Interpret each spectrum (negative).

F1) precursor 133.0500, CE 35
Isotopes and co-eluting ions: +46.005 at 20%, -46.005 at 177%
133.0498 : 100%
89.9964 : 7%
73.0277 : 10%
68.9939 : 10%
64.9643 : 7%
Ion formula probably C5H9O4-. Retention time: 1561 s.

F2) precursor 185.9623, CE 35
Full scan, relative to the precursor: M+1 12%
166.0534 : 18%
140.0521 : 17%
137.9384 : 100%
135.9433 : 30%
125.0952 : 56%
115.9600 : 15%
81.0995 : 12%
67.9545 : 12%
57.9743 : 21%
Likely inorganic or metal-containing ion. Confidence 0.80. Retention time: 1407 s.

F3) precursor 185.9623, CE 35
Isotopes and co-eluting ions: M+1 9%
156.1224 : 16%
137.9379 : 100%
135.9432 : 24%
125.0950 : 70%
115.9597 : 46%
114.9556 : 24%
Likely inorganic or metal-containing ion. Confidence 0.80. Retention time: 1482 s.

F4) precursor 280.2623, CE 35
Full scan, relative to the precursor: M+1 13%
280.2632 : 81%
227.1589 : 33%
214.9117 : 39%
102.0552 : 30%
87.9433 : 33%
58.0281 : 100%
Ion formula probably C18H34NO-. A better scan would help confirm this. Some main peaks are unassigned, so the spectrum may be mixed. Retention time: 1547 s.

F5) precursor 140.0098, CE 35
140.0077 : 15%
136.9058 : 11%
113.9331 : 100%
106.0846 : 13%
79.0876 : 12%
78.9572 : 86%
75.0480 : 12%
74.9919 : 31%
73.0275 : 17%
Likely inorganic or metal-containing ion. Confidence 0.80. The spectrum may be mixed. Retention time: 1400 s.

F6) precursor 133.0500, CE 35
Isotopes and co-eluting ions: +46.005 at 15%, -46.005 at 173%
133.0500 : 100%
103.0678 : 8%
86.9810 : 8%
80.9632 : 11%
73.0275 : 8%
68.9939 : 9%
Ion formula probably C5H9O4-. Retention time: 1659 s.

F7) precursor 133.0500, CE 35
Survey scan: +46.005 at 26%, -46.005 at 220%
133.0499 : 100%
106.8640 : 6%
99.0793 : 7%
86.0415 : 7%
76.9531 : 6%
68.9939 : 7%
Ion formula C5H9O4-; adduct and structure open. Retention time: 1486 s.

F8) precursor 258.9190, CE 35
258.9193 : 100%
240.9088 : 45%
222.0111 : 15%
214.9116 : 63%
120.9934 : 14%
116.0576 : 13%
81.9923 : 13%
Likely inorganic or metal-containing ion. A better scan would help confirm this. Confidence 0.78. Retention time: 1442 s.

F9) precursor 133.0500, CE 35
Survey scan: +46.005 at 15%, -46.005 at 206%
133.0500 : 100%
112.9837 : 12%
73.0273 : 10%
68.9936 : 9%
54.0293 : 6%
Ion formula probably C5H9O4-. Retention time: 1511 s.

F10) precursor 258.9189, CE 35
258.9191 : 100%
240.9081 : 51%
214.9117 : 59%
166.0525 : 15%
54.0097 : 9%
Likely inorganic or metal-containing ion. A better scan would help confirm this. Confidence 0.78. Retention time: 1483 s.

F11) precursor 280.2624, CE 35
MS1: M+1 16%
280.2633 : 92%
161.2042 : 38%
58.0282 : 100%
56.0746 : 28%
Ion formula probably C18H34NO-. A better scan would help confirm this. Some main peaks are unassigned, so the spectrum may be mixed. Retention time: 1656 s.

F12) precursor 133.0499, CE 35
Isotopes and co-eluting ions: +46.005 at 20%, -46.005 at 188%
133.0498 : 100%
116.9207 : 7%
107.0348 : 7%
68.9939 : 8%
Ion formula C5H9O4-; adduct and structure open. Retention time: 1610 s.

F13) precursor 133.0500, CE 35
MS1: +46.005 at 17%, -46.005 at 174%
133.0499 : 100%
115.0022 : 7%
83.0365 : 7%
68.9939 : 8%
Ion formula C5H9O4-; adduct and structure open. Retention time: 1634 s.

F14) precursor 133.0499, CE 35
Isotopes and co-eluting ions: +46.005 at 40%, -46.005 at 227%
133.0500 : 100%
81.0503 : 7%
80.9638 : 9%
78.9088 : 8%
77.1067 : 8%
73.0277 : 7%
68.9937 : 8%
Ion formula probably C5H9O4-. Retention time: 1461 s.

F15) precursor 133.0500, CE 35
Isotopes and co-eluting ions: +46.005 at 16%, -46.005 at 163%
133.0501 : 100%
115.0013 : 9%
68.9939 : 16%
Ion formula probably C5H9O4-. A better scan would help confirm this. Retention time: 1586 s.

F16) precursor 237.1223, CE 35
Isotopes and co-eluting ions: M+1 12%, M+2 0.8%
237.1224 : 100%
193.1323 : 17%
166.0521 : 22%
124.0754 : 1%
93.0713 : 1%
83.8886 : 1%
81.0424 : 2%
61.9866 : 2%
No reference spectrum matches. No formula scored well. Precursor loses CO2 to 193.1323. Small ions: 93.0713 C7H9-. Retention time: 1400 s.

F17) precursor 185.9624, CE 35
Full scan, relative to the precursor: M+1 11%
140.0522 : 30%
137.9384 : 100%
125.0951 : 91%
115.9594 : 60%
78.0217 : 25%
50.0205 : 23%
Likely inorganic or metal-containing ion. A better scan would help confirm this. Confidence 0.78. Retention time: 1522 s.

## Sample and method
Sample origin: Mus musculus
Instrument: Thermo Q Exactive Orbitrap
Time: embryonic day 18
Genotype: wild type dam
Material: fetal brain
Health: normal pregnancy (euglycemic)
Treatment: 13C-glucose infusion of dam for 3 hours
This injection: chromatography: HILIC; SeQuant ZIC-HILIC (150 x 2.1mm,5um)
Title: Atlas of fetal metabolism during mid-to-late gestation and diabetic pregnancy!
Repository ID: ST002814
